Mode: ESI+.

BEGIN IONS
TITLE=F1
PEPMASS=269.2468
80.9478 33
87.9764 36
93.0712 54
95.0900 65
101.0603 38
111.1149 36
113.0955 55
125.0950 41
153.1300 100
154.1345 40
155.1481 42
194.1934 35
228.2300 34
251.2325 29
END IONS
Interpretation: Ion formula probably C17H33O2+. Much of the strong signal is not assigned to this ion. Eluted at 463 s.

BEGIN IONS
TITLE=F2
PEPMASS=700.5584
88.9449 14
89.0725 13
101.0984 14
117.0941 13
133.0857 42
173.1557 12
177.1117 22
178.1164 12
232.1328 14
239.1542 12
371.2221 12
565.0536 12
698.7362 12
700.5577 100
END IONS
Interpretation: Ion formula probably C36H78NO11+. Eluted at 490 s.

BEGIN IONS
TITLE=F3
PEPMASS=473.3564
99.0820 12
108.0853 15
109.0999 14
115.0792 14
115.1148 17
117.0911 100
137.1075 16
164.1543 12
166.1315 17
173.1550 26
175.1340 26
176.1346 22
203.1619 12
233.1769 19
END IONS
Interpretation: Low-mass fragments fit 173.1550 C10H21O2+, 137.1075 C8H13N2+. No formula scored well. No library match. Eluted at 497 s.

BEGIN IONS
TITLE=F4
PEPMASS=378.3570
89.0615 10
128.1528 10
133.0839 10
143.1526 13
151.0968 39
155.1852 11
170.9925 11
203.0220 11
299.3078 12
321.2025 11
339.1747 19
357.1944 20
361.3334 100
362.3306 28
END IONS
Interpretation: Ion formula probably C21H48NO4+. This scan alone may not settle the call. Much of the strong signal is not assigned to this ion. Eluted at 480 s.

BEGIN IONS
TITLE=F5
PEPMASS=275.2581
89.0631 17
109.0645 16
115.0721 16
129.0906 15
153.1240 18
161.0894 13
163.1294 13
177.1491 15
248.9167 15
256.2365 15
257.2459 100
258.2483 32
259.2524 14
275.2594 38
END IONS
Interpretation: Ion formula probably C16H35O3+. Eluted at 474 s.

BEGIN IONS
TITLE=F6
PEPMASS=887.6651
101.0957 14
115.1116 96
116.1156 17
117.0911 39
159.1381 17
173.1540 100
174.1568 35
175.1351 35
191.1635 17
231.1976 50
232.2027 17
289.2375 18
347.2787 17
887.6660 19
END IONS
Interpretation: Ion formula probably C46H95O15+. Likely class: Organooxygen compounds. Eluted at 486 s.
Candidates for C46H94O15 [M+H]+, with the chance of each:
- CCCCOCC(C)OCC(C)OCC(C)OCC(C)OCC(C)OCC(C)OCC(C)OCC(C)OCC(C)OCC(C)OCC(C)OCC(C)OCC(C)OCC(C)O: 0.37
- CCCCOC(C)COC(C)COC(C)COC(C)COC(C)COC(C)COC(C)COC(C)COC(C)COC(C)COC(C)COC(C)COC(C)COC(C)CO: 0.14
- other: 0.49
Assigned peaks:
- 101.0957 = C6H13O+
- 115.1116 = C7H15O+
- 117.0911 = C6H13O2+
- 159.1381 = C9H19O2+
- 173.1540 = C10H21O2+
- 191.1635 = C10H23O3+
- 289.2375 = C16H33O4+
- 347.2787 = C19H39O5+
- 887.6660 = C46H95O15+ (precursor)

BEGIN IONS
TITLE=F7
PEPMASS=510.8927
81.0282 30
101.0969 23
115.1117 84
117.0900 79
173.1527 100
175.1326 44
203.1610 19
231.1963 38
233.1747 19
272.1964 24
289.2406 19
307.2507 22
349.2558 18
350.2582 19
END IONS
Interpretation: Low-mass fragments fit 101.0969 C6H13O+. No formula scored well. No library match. Eluted at 508 s.

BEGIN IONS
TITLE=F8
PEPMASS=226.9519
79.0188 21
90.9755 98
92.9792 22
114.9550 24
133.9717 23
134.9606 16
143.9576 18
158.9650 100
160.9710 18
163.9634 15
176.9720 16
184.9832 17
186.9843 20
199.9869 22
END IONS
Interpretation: Probably not a sample metabolite as such: salt cluster ion, C3HO4F3Na3+. This scan alone may not settle the call. Eluted at 595 s.

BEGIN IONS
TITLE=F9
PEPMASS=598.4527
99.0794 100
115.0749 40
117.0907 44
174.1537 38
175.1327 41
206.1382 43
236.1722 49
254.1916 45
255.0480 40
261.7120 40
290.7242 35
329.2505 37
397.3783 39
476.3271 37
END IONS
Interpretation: Ion formula probably C30H64NO10+. This spectrum alone may not be enough to confirm it. Eluted at 520 s.

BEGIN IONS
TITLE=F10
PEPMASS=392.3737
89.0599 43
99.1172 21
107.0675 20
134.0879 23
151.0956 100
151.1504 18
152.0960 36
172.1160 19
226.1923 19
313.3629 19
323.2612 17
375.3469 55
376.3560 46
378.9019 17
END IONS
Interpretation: Ion C22H50NO4+, likely [M+NH4]+ of C22H46O4; structure open. Much of the strong signal is not assigned to this ion. Eluted at 499 s.

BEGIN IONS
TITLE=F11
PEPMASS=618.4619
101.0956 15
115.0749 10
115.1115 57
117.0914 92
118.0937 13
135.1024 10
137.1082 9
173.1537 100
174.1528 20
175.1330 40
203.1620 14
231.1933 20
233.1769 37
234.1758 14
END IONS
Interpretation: Low-mass fragments fit 137.1082 C8H13N2+. No formula scored well. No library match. Eluted at 559 s.

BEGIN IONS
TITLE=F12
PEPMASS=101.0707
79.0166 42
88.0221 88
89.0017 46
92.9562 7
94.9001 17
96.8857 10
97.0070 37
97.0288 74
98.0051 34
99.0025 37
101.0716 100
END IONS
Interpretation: Ion formula probably C4H9N2O+. This scan alone may not settle the call. Much of the strong signal is not assigned to this ion. Eluted at 598 s.

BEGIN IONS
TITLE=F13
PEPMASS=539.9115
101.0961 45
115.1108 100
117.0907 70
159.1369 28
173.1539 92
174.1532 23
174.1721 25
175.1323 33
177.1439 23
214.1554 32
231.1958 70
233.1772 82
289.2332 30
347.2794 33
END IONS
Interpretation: Low-mass fragments fit 174.1721 C7H20N5+. No formula scored well. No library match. Eluted at 520 s.

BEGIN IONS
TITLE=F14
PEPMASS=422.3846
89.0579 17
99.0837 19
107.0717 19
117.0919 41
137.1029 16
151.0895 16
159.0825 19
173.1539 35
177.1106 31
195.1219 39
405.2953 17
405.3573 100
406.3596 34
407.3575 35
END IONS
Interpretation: Ion formula probably C23H52NO5+. This scan alone may not settle the call. Much of the strong signal is not assigned to this ion. Eluted at 476 s.

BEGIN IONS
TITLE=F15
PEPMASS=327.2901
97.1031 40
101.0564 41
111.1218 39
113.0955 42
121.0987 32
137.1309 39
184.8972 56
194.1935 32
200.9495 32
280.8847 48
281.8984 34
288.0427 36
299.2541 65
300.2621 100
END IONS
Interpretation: Ion formula probably C20H39O3+. Another ion of the same compound would help confirm this. Much of the strong signal is not assigned to this ion. Eluted at 482 s.

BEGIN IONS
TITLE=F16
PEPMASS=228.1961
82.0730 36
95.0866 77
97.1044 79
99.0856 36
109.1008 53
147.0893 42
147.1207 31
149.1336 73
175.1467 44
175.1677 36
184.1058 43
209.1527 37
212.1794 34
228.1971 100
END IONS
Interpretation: Ion formula C13H26NO2+; adduct and structure open. Eluted at 467 s.

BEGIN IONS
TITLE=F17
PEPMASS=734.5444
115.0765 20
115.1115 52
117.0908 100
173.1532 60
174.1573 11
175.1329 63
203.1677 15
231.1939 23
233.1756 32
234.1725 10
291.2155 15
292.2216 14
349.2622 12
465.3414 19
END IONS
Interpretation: Low-mass fragments fit 115.0765 C6H11O2+. No formula scored well. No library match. Eluted at 488 s.

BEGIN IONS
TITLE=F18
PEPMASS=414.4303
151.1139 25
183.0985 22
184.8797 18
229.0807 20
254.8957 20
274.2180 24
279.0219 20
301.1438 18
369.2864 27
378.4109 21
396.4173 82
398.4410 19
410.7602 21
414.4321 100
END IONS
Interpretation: Ion formula probably C26H56NO2+. Much of the strong signal is not assigned to this ion. Eluted at 507 s.

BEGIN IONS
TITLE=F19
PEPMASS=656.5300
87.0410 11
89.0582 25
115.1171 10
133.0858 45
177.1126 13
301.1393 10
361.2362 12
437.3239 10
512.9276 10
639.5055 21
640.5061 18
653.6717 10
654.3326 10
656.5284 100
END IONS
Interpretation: Ion formula probably C34H74NO10+. Eluted at 490 s.

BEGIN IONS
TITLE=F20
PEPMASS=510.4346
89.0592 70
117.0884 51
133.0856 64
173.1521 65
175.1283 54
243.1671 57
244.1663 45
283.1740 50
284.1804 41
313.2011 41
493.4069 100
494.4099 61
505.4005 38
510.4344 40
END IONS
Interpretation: Ion formula probably C27H60NO7+. Another ion of the same compound would help confirm this. Eluted at 477 s.

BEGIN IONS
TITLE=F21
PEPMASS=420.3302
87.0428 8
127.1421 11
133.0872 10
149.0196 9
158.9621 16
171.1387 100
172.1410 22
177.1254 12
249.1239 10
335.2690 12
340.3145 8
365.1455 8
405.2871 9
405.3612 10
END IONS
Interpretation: Tentatively Triethylene glycol bis(2-ethylhexanoate), CCCCC(CC)C(=O)OCCOCCOCCOC(=O)C(CC)CCCC (C22H42O6, [M+NH4]+). This scan alone may not settle the call. Eluted at 462 s.
Candidates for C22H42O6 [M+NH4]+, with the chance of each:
- Triethylene glycol bis(2-ethylhexanoate), CCCCC(CC)C(=O)OCCOCCOCCOC(=O)C(CC)CCCC: 0.53
- 2-[2-(2-octanoyloxyethoxy)ethoxy]ethyl octanoate, CCCCCCCC(=O)OCCOCCOCCOC(=O)CCCCCCC: 0.10
- other: 0.37
Assigned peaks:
- 87.0428 = C4H7O2+
- 171.1387 = C10H19O2+

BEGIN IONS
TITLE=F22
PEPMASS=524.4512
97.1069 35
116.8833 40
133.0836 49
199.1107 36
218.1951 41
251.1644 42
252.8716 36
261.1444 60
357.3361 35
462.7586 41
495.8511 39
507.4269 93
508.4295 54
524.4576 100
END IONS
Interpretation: Neutral losses: NH3 to 507.4269. No formula scored well. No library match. Eluted at 497 s.

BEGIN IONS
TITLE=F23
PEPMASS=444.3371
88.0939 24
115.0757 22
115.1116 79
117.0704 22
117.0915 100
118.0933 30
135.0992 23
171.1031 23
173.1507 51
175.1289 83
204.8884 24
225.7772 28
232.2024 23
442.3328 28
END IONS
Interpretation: Low-mass fragments fit 117.0704 C9H9+. No formula scored well. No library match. Eluted at 488 s.

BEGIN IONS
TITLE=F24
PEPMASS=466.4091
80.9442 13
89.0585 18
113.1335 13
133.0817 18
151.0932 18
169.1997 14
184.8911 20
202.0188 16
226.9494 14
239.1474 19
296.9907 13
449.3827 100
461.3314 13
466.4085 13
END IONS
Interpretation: Ion formula probably C25H56NO6+. This scan alone may not settle the call. Eluted at 479 s.

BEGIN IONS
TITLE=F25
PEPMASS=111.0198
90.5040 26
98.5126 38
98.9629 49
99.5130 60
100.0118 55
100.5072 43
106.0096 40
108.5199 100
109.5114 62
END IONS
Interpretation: Ion formula probably C2H8O3P+. This scan alone may not settle the call. Much of the strong signal is not assigned to this ion. Eluted at 479 s.

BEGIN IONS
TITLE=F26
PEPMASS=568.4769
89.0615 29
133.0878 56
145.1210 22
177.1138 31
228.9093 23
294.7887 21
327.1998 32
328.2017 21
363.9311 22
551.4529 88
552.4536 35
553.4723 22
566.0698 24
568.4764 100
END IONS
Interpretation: Ion formula probably C30H66NO8+. This scan alone may not settle the call. Much of the strong signal is not assigned to this ion. Eluted at 495 s.

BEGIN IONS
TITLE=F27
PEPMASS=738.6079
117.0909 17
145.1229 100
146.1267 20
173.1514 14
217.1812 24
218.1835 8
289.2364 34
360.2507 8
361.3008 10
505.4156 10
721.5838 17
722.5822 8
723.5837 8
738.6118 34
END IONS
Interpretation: Neutral losses: NH3 to 721.5838. No formula scored well. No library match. Eluted at 521 s.

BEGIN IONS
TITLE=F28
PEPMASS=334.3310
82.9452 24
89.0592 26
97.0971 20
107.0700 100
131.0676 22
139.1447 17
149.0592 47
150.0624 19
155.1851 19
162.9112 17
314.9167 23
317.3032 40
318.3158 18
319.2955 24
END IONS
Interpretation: Ion formula probably C19H44NO3+. This scan alone may not settle the call. Much of the strong signal is not assigned to this ion. Eluted at 479 s.

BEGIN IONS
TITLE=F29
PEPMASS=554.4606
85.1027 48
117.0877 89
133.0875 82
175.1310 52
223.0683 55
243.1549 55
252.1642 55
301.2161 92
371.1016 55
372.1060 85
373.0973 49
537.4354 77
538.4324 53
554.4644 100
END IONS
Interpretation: Ion formula C29H64NO8+; adduct and structure open. This scan alone may not settle the call. Much of the strong signal is not assigned to this ion. Eluted at 476 s.

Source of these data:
Organism or sample type: Homo sapiens
Acquired on: maXis
Run details: treatment: personal products resumed; material: skin swab, Armpit; clinical group: healthy; time: week 8; method: C18 positive ESI, maXis Q-TOF
Study: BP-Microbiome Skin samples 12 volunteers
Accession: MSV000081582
